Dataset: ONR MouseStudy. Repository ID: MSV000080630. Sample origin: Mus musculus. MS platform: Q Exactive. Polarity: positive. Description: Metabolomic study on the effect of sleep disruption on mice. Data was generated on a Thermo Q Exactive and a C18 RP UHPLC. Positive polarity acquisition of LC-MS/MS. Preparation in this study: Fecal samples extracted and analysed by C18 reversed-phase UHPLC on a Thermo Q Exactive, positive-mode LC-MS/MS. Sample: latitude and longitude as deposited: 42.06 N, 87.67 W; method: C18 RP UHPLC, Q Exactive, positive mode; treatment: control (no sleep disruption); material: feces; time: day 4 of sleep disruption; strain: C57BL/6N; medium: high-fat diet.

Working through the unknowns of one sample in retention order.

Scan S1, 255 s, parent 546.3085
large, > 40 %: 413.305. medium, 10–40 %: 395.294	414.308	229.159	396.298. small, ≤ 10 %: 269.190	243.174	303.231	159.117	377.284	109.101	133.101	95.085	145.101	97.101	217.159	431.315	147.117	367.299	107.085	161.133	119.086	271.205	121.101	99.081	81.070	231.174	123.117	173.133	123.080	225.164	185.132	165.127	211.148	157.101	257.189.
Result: Ion formula probably C27H48NO8S+.

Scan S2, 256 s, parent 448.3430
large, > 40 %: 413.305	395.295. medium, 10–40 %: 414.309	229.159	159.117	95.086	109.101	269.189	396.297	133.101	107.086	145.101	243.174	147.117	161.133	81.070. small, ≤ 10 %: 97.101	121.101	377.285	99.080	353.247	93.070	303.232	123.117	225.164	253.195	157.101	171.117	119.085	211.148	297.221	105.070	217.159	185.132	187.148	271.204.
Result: Tentatively CC(CCCC(C)C1CCC2C3C(O)CC4=CC(=O)CCC4(C)C3CCC12C)C(=O)O or a related isomer (C27H42O4, [M+NH4]+). Likely class: Steroids and steroid derivatives. Confidence 0.58.
Fragment ions: 413.305: C27H41O3+ | 395.295: C27H39O2+ | 377.285: C27H37O+ | 353.247: C24H33O2+ | 303.232: C20H31O2+ | 271.204: C19H27O+ | 243.174: C17H23O+ | 229.159: C16H21O+ | 225.164: C17H21+ | 217.159: C15H21O+ | 211.148: C16H19+ | 187.148: C14H19+ | 185.132: C14H17+ | 171.117: C13H15+ | 161.133: C12H17+ | 159.117: C12H15+ | 157.101: C12H13+ | 147.117: C11H15+ | 145.101: C11H13+ | 133.101: C10H13+ | 123.117: C9H15+ | 121.101: C9H13+ | 119.085: C9H11+ | 109.101: C8H13+ | 107.086: C8H11+ | 105.070: C8H9+ | 99.080: C6H11O+ | 97.101: C7H13+ | 95.086: C7H11+ | 93.070: C7H9+ | 81.070: C6H9+
Possible structures for C27H42O4 [M+NH4]+ (probability): 28% CC(CCCC(C)C1CCC2C3C(O)CC4=CC(=O)CCC4(C)C3CCC12C)C(=O)O | 72% not listed

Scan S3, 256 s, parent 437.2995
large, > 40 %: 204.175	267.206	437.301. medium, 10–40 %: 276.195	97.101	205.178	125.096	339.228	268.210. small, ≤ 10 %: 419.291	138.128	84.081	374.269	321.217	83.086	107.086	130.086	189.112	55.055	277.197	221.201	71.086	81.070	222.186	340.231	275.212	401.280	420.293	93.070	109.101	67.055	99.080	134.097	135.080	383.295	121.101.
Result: Ion formula probably C24H41N2O5+. Confidence 0.64.
Fragment ions: 437.301: C24H41N2O5+ (precursor) | 419.291: C24H39N2O4+ | 374.269: C23H36NO3+ | 339.228: C18H31N2O4+ | 321.217: C18H29N2O3+ | 276.195: C17H26NO2+ | 267.206: C15H27N2O2+ | 221.201: C14H25N2+ | 204.175: C14H22N+ | 189.112: C9H17O4+ | 138.128: C9H16N+ | 130.086: C6H12NO2+ | 125.096: C8H13O+ | 107.086: C8H11+ | 97.101: C7H13+ | 84.081: C5H10N+ | 83.086: C6H11+ | 71.086: C5H11+ | 55.055: C4H7+

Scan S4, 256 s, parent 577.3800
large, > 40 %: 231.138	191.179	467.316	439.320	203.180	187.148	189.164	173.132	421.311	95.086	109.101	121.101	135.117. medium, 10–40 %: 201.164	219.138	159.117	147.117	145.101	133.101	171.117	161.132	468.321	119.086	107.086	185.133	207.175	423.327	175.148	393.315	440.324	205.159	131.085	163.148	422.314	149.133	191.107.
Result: Low-mass fragments fit 173.132 C13H17+, 171.117 C13H15+, 163.148 C12H19+, 161.132 C12H17+, 159.117 C12H15+, 149.133 C11H17+, 147.117 C11H15+, 145.101 C11H13+, 135.117 C10H15+, 133.101 C10H13+, 131.085 C10H11+, 121.101 C9H13+, 119.086 C9H11+, 109.101 C8H13+, 107.086 C8H11+, 95.086 C7H11+. No formula scored well. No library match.

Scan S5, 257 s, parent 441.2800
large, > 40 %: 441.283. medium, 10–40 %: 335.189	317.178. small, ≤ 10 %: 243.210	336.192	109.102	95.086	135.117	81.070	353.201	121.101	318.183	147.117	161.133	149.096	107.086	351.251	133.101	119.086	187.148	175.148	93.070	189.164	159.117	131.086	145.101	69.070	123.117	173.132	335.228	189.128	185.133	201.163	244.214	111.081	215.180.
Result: Low-mass fragments fit 173.132 C13H17+, 161.133 C12H17+, 159.117 C12H15+, 147.117 C11H15+, 145.101 C11H13+, 135.117 C10H15+, 133.101 C10H13+, 131.086 C10H11+, 123.117 C9H15+, 121.101 C9H13+, 119.086 C9H11+, 109.102 C8H13+, 107.086 C8H11+, 95.086 C7H11+, 93.070 C7H9+, 81.070 C6H9+, 69.070 C5H9+. No formula scored well. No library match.

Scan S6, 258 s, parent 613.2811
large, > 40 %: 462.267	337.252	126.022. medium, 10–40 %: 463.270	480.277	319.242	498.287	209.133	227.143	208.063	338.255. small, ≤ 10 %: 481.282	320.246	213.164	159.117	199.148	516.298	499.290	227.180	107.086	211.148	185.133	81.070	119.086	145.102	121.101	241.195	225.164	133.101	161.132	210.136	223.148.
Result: Tentatively 3-Sulfocholyltaurine, CC(CCC(=O)NCCS(=O)(=O)O)C1CCC2C3C(O)CC4CC(OS(=O)(=O)O)CCC4(C)C3CC(O)C12C or a related isomer (C26H45NO10S2, [M+NH4]+). Likely class: Steroids and steroid derivatives. Confidence 0.52.
Fragment ions: 516.298: C26H46NO7S+ | 480.277: C22H42NO10+ | 227.180: C17H23+ | 227.143: C16H19O+ | 213.164: C16H21+ | 211.148: C16H19+ | 208.063: C7H14NO4S+ | 199.148: C15H19+ | 185.133: C14H17+ | 159.117: C12H15+ | 126.022: C2H8NO3S+ | 119.086: C9H11+ | 107.086: C8H11+ | 81.070: C6H9+
Possible structures for C26H45NO10S2 [M+NH4]+ (probability): 28% 3-Sulfocholyltaurine, CC(CCC(=O)NCCS(=O)(=O)O)C1CCC2C3C(O)CC4CC(OS(=O)(=O)O)CCC4(C)C3CC(O)C12C | 14% CC(CCC(=O)NCCS(=O)(=O)O)C1CCC2C3C(OS(=O)(=O)O)CC4CC(O)CCC4(C)C3CC(O)C12C | 3% CC(CCC(=O)NCCS(=O)(=O)O)C1CCC2C3C(O)CC4CC(O)CCC4(C)C3CC(OS(=O)(=O)O)C12C (in silico) | 55% not listed

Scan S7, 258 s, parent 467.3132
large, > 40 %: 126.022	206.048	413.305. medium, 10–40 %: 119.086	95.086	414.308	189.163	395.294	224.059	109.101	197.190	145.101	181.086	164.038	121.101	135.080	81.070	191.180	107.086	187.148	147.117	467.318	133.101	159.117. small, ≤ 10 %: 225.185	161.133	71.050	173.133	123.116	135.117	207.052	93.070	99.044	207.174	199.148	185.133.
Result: Ion formula probably C30H43O4+. This scan alone may not settle the call. Confidence 0.83.
Fragment ions: 467.318: C30H43O4+ (precursor) | 413.305: C27H41O3+ | 395.294: C27H39O2+ | 225.185: C14H25O2+ | 207.174: C14H23O+ | 199.148: C15H19+ | 197.190: C13H25O+ | 191.180: C14H23+ | 189.163: C14H21+ | 187.148: C14H19+ | 185.133: C14H17+ | 181.086: C10H13O3+ | 173.133: C13H17+ | 161.133: C12H17+ | 159.117: C12H15+ | 147.117: C11H15+ | 145.101: C11H13+ | 135.117: C10H15+ | 135.080: C9H11O+ | 133.101: C10H13+ | 123.116: C9H15+ | 121.101: C9H13+ | 119.086: C9H11+ | 109.101: C8H13+ | 107.086: C8H11+ | 99.044: C5H7O2+ | 95.086: C7H11+ | 93.070: C7H9+ | 81.070: C6H9+ | 71.050: C4H7O+

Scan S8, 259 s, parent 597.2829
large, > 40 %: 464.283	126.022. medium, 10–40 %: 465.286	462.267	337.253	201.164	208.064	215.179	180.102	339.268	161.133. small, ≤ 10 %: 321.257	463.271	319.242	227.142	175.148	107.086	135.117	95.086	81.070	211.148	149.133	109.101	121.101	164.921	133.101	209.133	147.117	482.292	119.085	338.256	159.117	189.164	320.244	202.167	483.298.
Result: Tentatively Taurochenodeoxycholic acid 3-sulfate, CC(CCC(=O)NCCS(=O)(=O)O)C1CCC2C3C(O)CC4CC(OS(=O)(=O)O)CCC4(C)C3CCC12C or a related isomer (C26H45NO9S2, [M+NH4]+). Confidence 0.58.
Fragment ions: 464.283: C22H42NO9+ | 462.267: C22H40NO9+ | 339.268: C24H35O+ | 227.142: C16H19O+ | 215.179: C16H23+ | 211.148: C16H19+ | 208.064: C7H14NO4S+ | 201.164: C15H21+ | 189.164: C14H21+ | 180.102: C10H14NO2+ | 175.148: C13H19+ | 161.133: C12H17+ | 159.117: C12H15+ | 149.133: C11H17+ | 147.117: C11H15+ | 135.117: C10H15+ | 133.101: C10H13+ | 126.022: C2H8NO3S+ | 121.101: C9H13+ | 119.085: C9H11+ | 109.101: C8H13+ | 107.086: C8H11+ | 95.086: C7H11+ | 81.070: C6H9+
Possible structures for C26H45NO9S2 [M+NH4]+ (probability): 18% Taurochenodeoxycholic acid 3-sulfate, CC(CCC(=O)NCCS(=O)(=O)O)C1CCC2C3C(O)CC4CC(OS(=O)(=O)O)CCC4(C)C3CCC12C | 4% Taurochenodeoxycholic acid 7-sulfate, CC(CCC(=O)NCCS(=O)(=O)O)C1CCC2C3C(OS(=O)(=O)O)CC4CC(O)CCC4(C)C3CCC12C | 78% not listed
